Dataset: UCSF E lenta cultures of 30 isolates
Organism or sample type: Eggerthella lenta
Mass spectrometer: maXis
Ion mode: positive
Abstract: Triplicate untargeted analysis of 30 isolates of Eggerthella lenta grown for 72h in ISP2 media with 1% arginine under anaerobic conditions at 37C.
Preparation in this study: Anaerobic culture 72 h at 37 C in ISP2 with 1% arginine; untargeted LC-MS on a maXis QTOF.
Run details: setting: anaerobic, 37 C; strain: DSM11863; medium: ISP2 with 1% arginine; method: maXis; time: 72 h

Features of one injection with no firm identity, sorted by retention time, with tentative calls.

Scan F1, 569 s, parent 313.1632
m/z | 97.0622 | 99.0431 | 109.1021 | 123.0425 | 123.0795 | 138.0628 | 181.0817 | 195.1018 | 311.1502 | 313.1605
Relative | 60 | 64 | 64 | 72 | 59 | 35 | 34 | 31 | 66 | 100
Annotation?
Low-mass fragments fit 109.1021 C8H13+.

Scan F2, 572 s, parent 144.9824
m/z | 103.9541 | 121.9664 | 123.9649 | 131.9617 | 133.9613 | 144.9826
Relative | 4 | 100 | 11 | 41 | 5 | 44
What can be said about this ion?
Reads as inorganic or metal-containing ion.

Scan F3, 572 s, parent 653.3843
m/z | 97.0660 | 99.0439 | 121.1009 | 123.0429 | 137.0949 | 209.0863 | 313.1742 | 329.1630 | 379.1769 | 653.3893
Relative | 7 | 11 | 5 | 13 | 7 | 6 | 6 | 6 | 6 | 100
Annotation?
Low-mass fragments fit 121.1009 C9H13+, 97.0660 C6H9O+.

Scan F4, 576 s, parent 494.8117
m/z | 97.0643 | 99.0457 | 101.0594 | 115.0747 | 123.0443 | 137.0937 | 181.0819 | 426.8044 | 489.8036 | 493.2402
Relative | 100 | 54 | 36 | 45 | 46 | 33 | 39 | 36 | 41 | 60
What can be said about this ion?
Not annotated.

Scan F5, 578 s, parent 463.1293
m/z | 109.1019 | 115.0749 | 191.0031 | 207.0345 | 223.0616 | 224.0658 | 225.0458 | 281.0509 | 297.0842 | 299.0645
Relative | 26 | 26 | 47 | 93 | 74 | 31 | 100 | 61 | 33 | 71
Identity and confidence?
Low-mass fragments fit 109.1019 C8H13+.

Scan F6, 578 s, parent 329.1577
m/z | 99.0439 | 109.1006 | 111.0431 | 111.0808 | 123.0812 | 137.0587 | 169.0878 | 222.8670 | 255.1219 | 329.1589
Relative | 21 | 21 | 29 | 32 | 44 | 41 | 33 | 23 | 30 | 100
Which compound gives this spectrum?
Best ion formula, uncertain: C14H26NaO7+. Another ion of the same compound would help confirm this.

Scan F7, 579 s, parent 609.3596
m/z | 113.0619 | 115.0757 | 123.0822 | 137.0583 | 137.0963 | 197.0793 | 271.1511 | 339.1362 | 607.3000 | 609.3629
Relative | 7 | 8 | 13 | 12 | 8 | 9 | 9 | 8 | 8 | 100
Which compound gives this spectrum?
Best ion formula, uncertain: C31H54NaO10+. This scan alone may not settle the call.
Peaks:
115.0757 C6H11O2+
137.0583 C6H10NaO2+
137.0963 C9H13O+
197.0793 C8H14NaO4+
271.1511 C12H24NaO5+
609.3629 C31H54NaO10+ (precursor)

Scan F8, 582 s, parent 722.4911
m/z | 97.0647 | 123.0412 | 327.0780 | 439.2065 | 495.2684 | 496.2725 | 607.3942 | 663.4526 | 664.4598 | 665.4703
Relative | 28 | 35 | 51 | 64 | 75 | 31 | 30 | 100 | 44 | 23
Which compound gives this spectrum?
Not annotated.

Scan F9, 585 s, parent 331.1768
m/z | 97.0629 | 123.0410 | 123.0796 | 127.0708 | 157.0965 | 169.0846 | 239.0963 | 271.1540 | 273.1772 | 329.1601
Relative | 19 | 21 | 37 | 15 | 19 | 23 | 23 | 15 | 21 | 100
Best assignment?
Best ion formula, uncertain: C16H27O7+. Another ion of the same compound would help confirm this. Some main peaks are unassigned, so the spectrum may be mixed.

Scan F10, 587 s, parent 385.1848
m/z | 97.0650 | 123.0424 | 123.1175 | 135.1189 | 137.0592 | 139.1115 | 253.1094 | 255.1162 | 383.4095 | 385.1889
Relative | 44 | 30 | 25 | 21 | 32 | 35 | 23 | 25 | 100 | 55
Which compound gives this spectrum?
Best ion formula, uncertain: C19H29O8+. This scan alone may not settle the call.

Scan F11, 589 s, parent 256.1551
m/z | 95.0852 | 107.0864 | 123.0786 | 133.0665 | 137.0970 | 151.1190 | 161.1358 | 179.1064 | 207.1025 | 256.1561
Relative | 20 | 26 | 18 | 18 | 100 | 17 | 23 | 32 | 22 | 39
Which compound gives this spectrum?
Best ion formula, uncertain: C13H22NO4+.
Peaks:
95.0852 C7H11+ (loss of C6H11NO4)
107.0864 C8H11+ (loss of C5H11NO4)
137.0970 C9H13O+ (loss of C4H9NO3)
179.1064 C11H15O2+ (loss of C2H7NO2)
207.1025 C12H15O3+ (loss of CH7NO)
256.1561 C13H22NO4+ (precursor)

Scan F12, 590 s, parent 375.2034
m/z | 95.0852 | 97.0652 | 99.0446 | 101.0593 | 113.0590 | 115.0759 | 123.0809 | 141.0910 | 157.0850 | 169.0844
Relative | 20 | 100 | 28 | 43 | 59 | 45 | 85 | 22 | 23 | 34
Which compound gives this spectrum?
Tentative formulas, best first: C19H27N4O4+ (88% of fragment height). Low-mass fragments fit 115.0759 C6H11O2+, 99.0446 C5H7O2+, 95.0852 C7H11+.

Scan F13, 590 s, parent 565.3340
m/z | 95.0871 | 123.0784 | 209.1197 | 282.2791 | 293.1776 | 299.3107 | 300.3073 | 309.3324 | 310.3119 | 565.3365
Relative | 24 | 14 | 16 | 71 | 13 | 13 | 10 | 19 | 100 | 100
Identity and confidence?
No annotation.

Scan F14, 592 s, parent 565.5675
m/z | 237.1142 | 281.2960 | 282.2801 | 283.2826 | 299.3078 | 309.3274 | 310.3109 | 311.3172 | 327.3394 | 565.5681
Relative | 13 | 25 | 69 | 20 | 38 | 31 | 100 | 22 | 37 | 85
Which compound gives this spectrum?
Likely N-[2-(hexadecanoylamino)ethyl]octadecanamide, CCCCCCCCCCCCCCCCCC(=O)NCCNC(=O)CCCCCCCCCCCCCCC or a close isomer (C36H72N2O2, [M+H]+).
Peaks:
281.2960 C18H37N2+
282.2801 C18H36NO+
299.3078 C18H39N2O+
309.3274 C20H41N2+
310.3109 C20H40NO+
327.3394 C20H43N2O+
565.5681 C36H73N2O2+ (precursor)
Chance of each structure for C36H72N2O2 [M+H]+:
70% N-[2-(hexadecanoylamino)ethyl]octadecanamide, CCCCCCCCCCCCCCCCCC(=O)NCCNC(=O)CCCCCCCCCCCCCCC
30% not listed

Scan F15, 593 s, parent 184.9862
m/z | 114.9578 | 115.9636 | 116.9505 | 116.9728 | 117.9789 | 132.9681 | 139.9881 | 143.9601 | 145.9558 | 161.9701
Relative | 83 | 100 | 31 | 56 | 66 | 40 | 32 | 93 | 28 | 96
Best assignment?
Reads as inorganic or metal-containing ion.

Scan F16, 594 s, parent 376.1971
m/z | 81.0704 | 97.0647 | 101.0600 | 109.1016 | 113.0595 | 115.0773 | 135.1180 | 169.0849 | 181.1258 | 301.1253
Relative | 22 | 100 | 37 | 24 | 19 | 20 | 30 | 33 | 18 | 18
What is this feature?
Low-mass fragments fit 135.1180 C10H15+, 109.1016 C8H13+, 81.0704 C6H9+.

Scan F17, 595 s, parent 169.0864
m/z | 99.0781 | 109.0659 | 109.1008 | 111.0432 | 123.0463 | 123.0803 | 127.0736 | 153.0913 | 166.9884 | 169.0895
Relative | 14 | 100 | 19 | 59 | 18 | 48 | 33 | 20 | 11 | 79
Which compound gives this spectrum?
Losses from the precursor: CH2O2 to 123.0803, C2H4O2 to 109.0659. Low-mass fragments fit 109.1008 C8H13+, 109.0659 C7H9O+.

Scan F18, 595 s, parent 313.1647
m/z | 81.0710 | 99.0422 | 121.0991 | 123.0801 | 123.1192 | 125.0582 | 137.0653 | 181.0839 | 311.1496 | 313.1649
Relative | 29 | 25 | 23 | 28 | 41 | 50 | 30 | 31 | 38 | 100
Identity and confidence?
Best ion formula, uncertain: C16H25O6+. This scan alone may not settle the call. Some main peaks are unassigned, so the spectrum may be mixed.

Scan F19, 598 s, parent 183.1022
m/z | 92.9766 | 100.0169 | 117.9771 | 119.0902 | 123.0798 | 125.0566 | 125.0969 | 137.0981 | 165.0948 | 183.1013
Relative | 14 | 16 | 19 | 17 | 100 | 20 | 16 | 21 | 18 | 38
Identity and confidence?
Best ion formula, uncertain: C10H15O3+. Some main peaks are unassigned, so the spectrum may be mixed.

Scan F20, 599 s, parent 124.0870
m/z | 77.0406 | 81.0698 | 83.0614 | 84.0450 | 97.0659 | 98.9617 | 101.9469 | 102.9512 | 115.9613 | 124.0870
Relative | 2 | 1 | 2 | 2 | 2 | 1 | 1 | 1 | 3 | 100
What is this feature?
Best ion formula, uncertain: C6H10N3+. This scan alone may not settle the call.

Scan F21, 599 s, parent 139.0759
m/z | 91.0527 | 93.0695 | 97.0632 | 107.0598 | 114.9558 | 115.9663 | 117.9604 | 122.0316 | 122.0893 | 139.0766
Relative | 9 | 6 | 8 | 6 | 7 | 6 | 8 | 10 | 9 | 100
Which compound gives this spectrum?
Ion C8H11O2+, likely [M+H]+ of C8H10O2; structure open.

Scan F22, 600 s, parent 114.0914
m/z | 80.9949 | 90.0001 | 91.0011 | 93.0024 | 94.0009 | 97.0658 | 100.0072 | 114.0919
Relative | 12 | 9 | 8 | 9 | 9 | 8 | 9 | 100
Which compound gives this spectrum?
Best ion formula, uncertain: C6H12NO+.

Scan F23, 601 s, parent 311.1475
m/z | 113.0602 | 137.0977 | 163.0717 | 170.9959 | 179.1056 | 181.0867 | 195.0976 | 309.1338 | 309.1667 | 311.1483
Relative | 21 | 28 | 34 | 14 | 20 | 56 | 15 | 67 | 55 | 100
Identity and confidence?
Best ion formula, uncertain: C14H24NaO6+. This spectrum alone may not be enough to confirm it.
